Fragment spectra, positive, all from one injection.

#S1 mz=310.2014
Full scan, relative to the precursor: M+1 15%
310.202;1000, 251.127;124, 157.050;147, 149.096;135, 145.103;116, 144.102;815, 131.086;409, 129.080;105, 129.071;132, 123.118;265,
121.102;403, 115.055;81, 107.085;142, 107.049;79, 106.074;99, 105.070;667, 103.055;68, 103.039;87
Tentatively the lipid CAR 10:3 (C17H27NO4, [M+H]+). Estimated probability 0.55. Elutes at 366 s. Energy setting: 15.
Peak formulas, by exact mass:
  310.202: precursor
  251.127: C14H19O4+ (loss of C3H9N)
  157.050: C7H9O4+
  149.096: C10H13O+
  144.102: C7H14NO2+
  131.086: C10H11+
  129.071: C10H9+
  123.118: C9H15+
  121.102: C9H13+
  115.055: C9H7+
  107.085: C8H11+
  107.049: C7H7O+
  105.070: C8H9+
  103.055: C8H7+
  103.039: C4H7O3+

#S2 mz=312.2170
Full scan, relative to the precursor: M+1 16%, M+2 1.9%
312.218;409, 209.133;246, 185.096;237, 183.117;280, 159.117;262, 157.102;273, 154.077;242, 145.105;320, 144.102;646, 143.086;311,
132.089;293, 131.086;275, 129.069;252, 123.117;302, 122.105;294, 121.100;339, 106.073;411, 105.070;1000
Best ion formula, uncertain: C17H30NO4+. This scan alone may not settle the call. Estimated probability 0.74. Elutes at 367 s. Energy setting: 15.
Peak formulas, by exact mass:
  312.218: precursor
  209.133: C16H17+
  183.117: C14H15+
  159.117: C12H15+
  157.102: C12H13+
  144.102: C7H14NO2+
  143.086: C11H11+
  131.086: C10H11+
  129.069: C10H9+
  123.117: C9H15+
  121.100: C9H13+
  105.070: C8H9+

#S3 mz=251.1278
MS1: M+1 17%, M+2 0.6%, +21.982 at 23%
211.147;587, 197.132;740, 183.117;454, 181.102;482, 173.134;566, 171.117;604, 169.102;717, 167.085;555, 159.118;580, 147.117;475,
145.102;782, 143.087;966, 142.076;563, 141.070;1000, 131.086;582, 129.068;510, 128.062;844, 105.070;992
Best ion formula, uncertain: C14H19O4+. Estimated probability 0.66. Elutes at 368 s. Energy setting: 15.
Peak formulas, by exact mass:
  173.134: C13H17+ (loss of CH2O4)
  171.117: C13H15+ (loss of CH4O4)
  169.102: C13H13+ (loss of CH6O4)
  167.085: C13H11+ (loss of CH8O4)
  159.118: C12H15+ (loss of C2H4O4)
  147.117: C11H15+
  145.102: C11H13+
  141.070: C11H9+
  131.086: C10H11+
  105.070: C8H9+

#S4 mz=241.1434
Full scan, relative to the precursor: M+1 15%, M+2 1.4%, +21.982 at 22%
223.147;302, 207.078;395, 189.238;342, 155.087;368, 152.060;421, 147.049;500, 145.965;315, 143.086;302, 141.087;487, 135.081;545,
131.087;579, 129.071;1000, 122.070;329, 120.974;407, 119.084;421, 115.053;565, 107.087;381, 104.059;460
Best ion formula, uncertain: C13H21O4+. Much of the strong signal is not assigned to this ion. Elutes at 373 s. Energy setting: 15.

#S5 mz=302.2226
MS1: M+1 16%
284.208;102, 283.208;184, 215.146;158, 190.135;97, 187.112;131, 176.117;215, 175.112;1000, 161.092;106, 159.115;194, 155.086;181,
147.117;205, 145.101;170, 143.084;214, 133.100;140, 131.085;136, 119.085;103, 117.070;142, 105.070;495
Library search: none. Formula candidates: C18H28N3O+ (score 0.61, explains 59%). If right, neutral C18H27N3O, [M+H]+. Assuming C18H28N3O+: peaks explained: 190.135 C11H16N3+, 187.112 C13H15O+, 175.112 C12H15O+, 155.086 C12H11+, 147.117 C11H15+, 145.101 C11H13+, 131.085 C10H11+, 119.085 C9H11+, 117.070 C9H9+, 105.070 C8H9+. Elutes at 373 s. Energy setting: 15.

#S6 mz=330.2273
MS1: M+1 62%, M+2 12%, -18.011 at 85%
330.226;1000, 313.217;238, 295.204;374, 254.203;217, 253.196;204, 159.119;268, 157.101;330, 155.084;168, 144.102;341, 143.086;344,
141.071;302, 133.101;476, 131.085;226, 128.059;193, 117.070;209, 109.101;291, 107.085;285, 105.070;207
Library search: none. No formula scored well. Fragments with one fitting formula: 157.101 C12H13+, 143.086 C11H11+, 141.071 C11H9+, 131.085 C10H11+, 105.070 C8H9+. Elutes at 375 s. Energy setting: 15.

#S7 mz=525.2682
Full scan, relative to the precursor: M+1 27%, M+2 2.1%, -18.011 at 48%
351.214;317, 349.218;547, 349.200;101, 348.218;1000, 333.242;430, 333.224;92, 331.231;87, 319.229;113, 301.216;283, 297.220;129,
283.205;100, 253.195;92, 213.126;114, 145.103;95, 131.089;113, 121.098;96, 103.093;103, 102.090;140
C27H41O10+; most likely C27H40O10 as [M+H]+. No structure assigned. This scan alone may not settle the call. Estimated probability 0.74. Elutes at 376 s. Energy setting: 15.
Peak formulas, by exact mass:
  351.214: C20H31O5+
  349.218: C24H29O2+
  349.200: C20H29O5+
  333.242: C21H33O3+
  333.224: C24H29O+
  319.229: C20H31O3+
  301.216: C20H29O2+
  297.220: C21H29O+
  283.205: C20H27O+
  253.195: C19H25+
Possible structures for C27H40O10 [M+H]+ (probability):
  6% CC12CC(=O)C3C(CCC4CC(O)CCC43C)C1CCC2C(=O)COC1OC(C(=O)O)C(O)C(O)C1O
  6% CC12CC(=O)C3C(CCC4CC(OC5OC(C(=O)O)C(O)C(O)C5O)CCC43C)C1CCC2C(=O)CO
  3% CC12CCC(=O)CC1CCC1C2CCC2(C)C1CCC2(O)C(=O)COC1OC(C(=O)O)C(O)C(O)C1O (in silico)
  85% other

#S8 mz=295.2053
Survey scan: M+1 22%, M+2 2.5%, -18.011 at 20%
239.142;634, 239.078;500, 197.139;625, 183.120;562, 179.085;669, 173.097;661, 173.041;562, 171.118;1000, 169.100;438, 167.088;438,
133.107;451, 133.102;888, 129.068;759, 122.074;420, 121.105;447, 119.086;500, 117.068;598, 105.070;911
Best ion formula, uncertain: C21H27O+. Much of the strong signal is not assigned to this ion. Elutes at 376 s. Energy setting: 15.

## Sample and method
Instrument: Waters SYNAPT G2-S
